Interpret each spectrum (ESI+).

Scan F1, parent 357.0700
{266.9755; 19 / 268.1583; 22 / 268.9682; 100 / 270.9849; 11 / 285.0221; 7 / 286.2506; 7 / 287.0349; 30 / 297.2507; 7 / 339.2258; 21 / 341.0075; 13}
Ranked ion formulas (unconfirmed): C15H12F3N2O5+ 0.08. tR 11.9 min.

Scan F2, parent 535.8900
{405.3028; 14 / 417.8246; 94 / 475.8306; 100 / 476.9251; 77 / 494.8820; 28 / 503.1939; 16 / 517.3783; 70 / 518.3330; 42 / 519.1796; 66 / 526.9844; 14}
Likely inorganic or metal-containing ion. A better scan would help confirm this. tR 12.8 min.

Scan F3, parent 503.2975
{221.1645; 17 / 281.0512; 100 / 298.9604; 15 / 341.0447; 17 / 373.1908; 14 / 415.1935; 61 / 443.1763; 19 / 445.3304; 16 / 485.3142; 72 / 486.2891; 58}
The ion is C29H43O7+. A better scan would help confirm this. tR 13.1 min.

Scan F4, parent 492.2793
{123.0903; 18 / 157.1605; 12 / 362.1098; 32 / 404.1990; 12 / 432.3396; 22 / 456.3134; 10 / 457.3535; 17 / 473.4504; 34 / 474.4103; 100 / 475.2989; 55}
No confident match or formula. tR 14.5 min.

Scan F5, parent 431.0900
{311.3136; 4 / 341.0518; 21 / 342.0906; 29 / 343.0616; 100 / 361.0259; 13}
Ranked ion formulas (unconfirmed): C20H19N2O7S+ 0.13. tR 16.5 min.

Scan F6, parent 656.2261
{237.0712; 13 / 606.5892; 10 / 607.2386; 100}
Ranked ion formulas (unconfirmed): C40H34NO8+ 0.10. tR 16.8 min.

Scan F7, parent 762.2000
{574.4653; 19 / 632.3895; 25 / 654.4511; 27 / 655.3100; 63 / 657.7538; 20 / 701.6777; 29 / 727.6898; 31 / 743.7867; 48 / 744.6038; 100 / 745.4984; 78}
Likely siloxane background ion. A better scan would help confirm this. tR 16.8 min.

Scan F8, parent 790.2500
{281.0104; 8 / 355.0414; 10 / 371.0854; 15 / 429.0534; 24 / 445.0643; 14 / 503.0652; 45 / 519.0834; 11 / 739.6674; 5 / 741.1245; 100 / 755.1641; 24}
Likely siloxane background ion. A better scan would help confirm this. tR 17.4 min.

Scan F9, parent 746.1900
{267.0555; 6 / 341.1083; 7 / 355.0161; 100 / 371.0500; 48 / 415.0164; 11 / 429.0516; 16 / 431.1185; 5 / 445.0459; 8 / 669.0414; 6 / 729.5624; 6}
Likely siloxane background ion. A better scan would help confirm this. tR 17.4 min.

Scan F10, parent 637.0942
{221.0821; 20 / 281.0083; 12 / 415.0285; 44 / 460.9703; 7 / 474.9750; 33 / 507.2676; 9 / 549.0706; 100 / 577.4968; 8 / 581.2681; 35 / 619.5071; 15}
Likely siloxane background ion. A better scan would help confirm this. tR 18.0 min.

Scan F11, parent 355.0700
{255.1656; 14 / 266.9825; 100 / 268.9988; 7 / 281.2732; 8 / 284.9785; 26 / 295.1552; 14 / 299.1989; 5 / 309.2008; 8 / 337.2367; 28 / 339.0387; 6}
Likely siloxane background ion. A better scan would help confirm this. tR 18.4 min.

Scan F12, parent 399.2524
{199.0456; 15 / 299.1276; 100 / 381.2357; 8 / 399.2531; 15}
The ion is C18H40O7P+. A better scan would help confirm this. tR 18.6 min.

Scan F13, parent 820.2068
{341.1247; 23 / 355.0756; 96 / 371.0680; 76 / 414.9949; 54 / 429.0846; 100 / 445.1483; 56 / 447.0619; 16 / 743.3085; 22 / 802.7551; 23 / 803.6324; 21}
Likely siloxane background ion. A better scan would help confirm this. tR 19.3 min.

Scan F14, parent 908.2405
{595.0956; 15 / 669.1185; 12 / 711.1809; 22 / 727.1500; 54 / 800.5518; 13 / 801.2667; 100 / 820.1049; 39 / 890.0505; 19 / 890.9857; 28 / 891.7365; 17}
Likely siloxane background ion. A better scan would help confirm this. tR 20.0 min.

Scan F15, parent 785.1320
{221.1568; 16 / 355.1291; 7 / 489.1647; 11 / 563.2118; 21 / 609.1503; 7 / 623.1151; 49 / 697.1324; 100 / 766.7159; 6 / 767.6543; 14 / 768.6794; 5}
Likely siloxane background ion. A better scan would help confirm this. tR 20.1 min.

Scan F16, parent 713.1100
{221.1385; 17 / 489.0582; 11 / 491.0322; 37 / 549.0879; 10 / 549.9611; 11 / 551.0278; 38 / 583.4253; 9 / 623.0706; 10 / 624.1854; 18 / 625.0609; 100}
Ranked ion formulas (unconfirmed): C29H30O19P+ 0.11. tR 20.2 min.

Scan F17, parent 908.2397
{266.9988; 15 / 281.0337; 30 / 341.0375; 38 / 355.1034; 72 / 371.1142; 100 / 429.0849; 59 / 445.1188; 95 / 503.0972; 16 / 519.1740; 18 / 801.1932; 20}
Likely siloxane background ion. A better scan would help confirm this. tR 20.7 min.

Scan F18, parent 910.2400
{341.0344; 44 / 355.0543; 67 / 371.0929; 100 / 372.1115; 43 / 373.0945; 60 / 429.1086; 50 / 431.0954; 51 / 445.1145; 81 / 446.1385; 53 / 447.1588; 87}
Likely siloxane background ion. A better scan would help confirm this. tR 21.0 min.

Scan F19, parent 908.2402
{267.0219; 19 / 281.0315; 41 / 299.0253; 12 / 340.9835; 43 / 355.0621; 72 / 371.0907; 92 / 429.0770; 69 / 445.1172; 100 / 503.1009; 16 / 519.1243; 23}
Likely siloxane background ion. A better scan would help confirm this. tR 21.1 min.

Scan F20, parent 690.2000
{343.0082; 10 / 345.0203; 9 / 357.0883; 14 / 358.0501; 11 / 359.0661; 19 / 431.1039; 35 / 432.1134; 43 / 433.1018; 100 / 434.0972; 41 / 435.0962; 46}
Ranked ion formulas (unconfirmed): C32H36NO16+ 0.18. tR 21.8 min.

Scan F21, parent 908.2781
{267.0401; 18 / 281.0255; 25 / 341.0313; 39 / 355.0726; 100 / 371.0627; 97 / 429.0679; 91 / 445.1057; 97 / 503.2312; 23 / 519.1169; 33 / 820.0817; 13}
Likely siloxane background ion. A better scan would help confirm this. tR 22.0 min.

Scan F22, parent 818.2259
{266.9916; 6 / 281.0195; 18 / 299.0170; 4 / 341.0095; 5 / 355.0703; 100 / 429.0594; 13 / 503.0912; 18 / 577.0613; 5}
Likely siloxane background ion. A better scan would help confirm this. tR 23.3 min.

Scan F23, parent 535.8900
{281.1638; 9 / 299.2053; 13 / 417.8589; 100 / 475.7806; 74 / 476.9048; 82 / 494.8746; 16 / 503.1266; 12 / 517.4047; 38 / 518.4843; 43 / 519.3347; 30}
Likely inorganic or metal-containing ion. A better scan would help confirm this. tR 28.4 min.

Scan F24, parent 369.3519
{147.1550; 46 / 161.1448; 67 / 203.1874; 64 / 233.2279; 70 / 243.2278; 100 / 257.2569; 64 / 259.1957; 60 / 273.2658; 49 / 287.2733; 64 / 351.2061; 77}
Ion formula probably C27H45+. A better scan would help confirm this. tR 28.7 min.

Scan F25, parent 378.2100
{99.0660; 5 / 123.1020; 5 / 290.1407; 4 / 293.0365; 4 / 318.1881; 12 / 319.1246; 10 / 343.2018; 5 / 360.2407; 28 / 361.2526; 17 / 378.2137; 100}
Precursor loses C2H4O2 to 318.1881. Small ions: 99.0660 C3H7N4+. tR 28.8 min.

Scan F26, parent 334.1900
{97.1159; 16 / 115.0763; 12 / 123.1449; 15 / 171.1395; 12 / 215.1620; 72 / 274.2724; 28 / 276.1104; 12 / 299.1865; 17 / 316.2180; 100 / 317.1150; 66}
Small ions: 115.0763 C6H11O2+. tR 29.5 min.

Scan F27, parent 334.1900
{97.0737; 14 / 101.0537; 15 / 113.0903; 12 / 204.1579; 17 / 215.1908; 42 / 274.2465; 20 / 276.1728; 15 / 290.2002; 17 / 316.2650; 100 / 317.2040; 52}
Precursor loses CO2 to 290.2002. tR 32.5 min.

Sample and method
Instrument: LTQ Velos ETD
Study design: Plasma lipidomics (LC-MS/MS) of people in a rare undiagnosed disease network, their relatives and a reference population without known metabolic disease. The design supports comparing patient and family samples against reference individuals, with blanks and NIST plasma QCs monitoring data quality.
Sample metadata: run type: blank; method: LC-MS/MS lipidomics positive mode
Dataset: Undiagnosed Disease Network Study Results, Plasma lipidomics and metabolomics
